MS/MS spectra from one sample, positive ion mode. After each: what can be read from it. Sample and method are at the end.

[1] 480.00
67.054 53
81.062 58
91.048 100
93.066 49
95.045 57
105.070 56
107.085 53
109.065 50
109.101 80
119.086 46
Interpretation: Likely inorganic or metal-containing ion. This scan alone may not settle the call. Observed at 8.8 min.

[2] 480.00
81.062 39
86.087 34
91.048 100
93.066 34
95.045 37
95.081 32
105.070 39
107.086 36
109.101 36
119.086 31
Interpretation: Likely inorganic or metal-containing ion. This scan alone may not settle the call. Observed at 8.8 min.

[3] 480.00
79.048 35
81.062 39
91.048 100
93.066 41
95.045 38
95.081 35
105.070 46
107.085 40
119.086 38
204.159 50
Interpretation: Likely inorganic or metal-containing ion. This scan alone may not settle the call. Observed at 8.9 min.

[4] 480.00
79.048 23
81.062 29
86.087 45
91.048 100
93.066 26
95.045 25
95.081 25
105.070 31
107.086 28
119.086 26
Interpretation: Likely inorganic or metal-containing ion. This scan alone may not settle the call. Observed at 8.8 min.

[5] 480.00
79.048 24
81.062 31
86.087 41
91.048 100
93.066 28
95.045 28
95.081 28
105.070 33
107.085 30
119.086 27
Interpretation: Likely inorganic or metal-containing ion. This scan alone may not settle the call. Observed at 8.9 min.

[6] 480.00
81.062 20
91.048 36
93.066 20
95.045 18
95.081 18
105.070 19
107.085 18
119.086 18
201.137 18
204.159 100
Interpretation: Likely inorganic or metal-containing ion. This scan alone may not settle the call. Observed at 8.9 min.

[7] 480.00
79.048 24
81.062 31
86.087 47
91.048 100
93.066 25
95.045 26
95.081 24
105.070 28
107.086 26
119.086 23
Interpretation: Likely inorganic or metal-containing ion. This scan alone may not settle the call. Observed at 8.8 min.

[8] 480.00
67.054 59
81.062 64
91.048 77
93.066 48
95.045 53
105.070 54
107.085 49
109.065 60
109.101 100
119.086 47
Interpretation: Likely inorganic or metal-containing ion. This scan alone may not settle the call. Observed at 8.8 min.

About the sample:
Organism listed for the study: Water
Material: river water passive sampler extract
Method: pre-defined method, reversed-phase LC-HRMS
